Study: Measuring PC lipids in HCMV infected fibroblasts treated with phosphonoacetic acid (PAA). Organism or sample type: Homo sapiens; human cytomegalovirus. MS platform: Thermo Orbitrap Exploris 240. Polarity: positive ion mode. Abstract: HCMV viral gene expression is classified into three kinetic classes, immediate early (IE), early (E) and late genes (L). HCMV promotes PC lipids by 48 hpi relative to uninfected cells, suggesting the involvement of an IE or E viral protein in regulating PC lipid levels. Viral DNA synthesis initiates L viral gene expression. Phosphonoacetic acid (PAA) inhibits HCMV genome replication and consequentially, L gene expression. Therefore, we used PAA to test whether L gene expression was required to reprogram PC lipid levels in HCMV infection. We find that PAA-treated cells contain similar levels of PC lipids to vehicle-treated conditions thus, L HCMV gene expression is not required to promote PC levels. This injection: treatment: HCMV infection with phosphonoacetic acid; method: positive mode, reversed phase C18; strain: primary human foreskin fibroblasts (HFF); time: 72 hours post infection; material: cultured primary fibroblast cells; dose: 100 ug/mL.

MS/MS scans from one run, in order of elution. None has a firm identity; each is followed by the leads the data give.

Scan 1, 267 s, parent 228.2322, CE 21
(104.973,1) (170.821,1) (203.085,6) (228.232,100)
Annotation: Best ion formula, uncertain: C14H30NO+. A better scan would help confirm this.

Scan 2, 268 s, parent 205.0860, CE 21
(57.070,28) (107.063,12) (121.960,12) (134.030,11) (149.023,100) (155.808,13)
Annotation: Composition C12H13O3+; not identified further. Estimated probability 0.97.
Chance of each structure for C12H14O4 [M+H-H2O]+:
Diethyl phthalate, CCOC(=O)c1ccccc1C(=O)OCC, p=30%
Monobutyl phthalate, CCCCOC(=O)c1ccccc1C(=O)O, p=5%
other, p=65%
Peak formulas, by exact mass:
149.023 = C8H5O3+ loss of C4H8
57.070 = C4H9+

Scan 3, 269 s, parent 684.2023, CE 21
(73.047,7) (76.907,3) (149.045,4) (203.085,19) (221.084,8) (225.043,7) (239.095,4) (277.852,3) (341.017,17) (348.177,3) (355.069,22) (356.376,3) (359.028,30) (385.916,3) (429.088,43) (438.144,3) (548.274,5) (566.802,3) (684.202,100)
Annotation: Likely siloxane background ion. Estimated probability 0.95.

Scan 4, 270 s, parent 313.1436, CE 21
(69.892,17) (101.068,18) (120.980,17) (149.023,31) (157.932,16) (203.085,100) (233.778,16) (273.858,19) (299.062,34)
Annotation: Best ion formula, uncertain: C19H21O4+.

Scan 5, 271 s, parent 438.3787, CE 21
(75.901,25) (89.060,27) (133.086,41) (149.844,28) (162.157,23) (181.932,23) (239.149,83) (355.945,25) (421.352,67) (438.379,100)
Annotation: Likely formula C23H48O6 ([M+NH4]+, ion C23H52NO6+). Likely class: Organooxygen compounds. Estimated probability 0.82.
Chance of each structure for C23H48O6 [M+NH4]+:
2-[2-[2-[2-(2-tridecoxyethoxy)ethoxy]ethoxy]ethoxy]ethanol, CCCCCCCCCCCCCOCCOCCOCCOCCOCCO, p=25%
other, p=75%
Peak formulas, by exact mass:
438.379 = C23H52NO6+ precursor
421.352 = C23H49O6+ loss of NH3
239.149 = C10H23O6+

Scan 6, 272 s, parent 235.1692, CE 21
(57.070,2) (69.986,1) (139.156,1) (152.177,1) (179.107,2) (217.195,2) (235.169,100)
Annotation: Likely formula C15H22O2 ([M+H]+, ion C15H23O2+).

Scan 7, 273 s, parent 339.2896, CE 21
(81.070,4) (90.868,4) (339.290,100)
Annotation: Composition C21H39O3+; not identified further. A better scan would help confirm this.

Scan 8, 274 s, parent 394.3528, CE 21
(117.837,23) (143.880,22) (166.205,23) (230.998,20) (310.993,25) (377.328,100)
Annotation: Composition C21H48NO5+; not identified further. A better scan would help confirm this.

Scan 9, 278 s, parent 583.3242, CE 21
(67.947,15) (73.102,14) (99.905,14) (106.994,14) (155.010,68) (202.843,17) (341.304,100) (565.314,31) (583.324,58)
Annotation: Probably LPI 18:0, C27H53O12P, as [M+H-H2O]+. Estimated probability 0.77.
Peak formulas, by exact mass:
583.324 = C27H52O11P+ precursor
565.314 = C27H50O10P+ loss of H2O
341.304 = C21H41O3+
155.010 = C3H8O5P+

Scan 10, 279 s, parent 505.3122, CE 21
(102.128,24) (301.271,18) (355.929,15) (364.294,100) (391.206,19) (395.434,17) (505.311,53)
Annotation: Composition C25H47NO7P+; not identified further. The selected precursor is its M+1 isotope peak.

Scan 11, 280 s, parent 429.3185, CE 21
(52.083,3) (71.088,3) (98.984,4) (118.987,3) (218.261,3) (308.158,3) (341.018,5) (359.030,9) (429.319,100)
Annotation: Likely siloxane background ion. A better scan would help confirm this. Estimated probability 0.93. The spectrum may be mixed.

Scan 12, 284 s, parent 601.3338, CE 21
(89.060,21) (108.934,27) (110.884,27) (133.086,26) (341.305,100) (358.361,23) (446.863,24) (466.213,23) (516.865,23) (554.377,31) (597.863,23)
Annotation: Best ion formula, uncertain: C27H54O12P+. A better scan would help confirm this.

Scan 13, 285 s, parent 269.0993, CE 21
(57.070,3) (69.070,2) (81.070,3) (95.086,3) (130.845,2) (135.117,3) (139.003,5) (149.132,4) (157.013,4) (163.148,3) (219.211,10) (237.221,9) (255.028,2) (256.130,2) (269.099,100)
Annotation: Unassigned.

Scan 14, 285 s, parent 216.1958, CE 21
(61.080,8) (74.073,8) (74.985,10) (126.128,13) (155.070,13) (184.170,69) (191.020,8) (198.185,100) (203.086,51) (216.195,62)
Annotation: Likely formula C12H25NO2 ([M+H]+, ion C12H26NO2+). Estimated probability 0.85.
Peak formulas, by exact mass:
216.195 = C12H26NO2+ precursor
198.185 = C12H24NO+ loss of H2O
184.170 = C11H22NO+ loss of CH4O
126.128 = C8H16N+ loss of C4H10O2

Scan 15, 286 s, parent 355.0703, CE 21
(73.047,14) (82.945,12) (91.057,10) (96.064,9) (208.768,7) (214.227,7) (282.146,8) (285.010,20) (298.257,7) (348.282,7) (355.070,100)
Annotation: Likely siloxane background ion. A better scan would help confirm this. Estimated probability 0.93.

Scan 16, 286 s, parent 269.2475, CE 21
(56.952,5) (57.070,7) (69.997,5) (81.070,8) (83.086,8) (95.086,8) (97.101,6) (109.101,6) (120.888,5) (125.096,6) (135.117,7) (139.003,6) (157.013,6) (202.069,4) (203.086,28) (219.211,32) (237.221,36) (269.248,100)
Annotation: Tentatively the lipid FA 16:1 methyl ester (C17H32O2, [M+H]+). Estimated probability 0.68.
Peak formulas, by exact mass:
269.248 = C17H33O2+ precursor
237.221 = C16H29O+ loss of CH4O
219.211 = C16H27+ loss of CH6O2
135.117 = C10H15+
125.096 = C8H13O+
109.101 = C8H13+
97.101 = C7H13+
95.086 = C7H11+
83.086 = C6H11+
81.070 = C6H9+
57.070 = C4H9+

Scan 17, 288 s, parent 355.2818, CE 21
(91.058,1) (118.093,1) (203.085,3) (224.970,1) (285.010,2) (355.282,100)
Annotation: Likely siloxane background ion. A better scan would help confirm this. Estimated probability 0.93.

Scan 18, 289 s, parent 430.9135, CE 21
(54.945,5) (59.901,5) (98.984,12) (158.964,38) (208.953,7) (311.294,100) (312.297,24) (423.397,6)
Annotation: Likely inorganic or metal-containing ion. A better scan would help confirm this. Estimated probability 0.78. The spectrum may be mixed.

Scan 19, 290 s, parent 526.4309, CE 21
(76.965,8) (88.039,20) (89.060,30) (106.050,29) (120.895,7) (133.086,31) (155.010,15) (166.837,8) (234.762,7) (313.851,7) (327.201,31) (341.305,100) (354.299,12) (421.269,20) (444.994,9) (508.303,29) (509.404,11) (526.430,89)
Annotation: Best ion formula, uncertain: C27H60NO8+. The spectrum may be mixed.
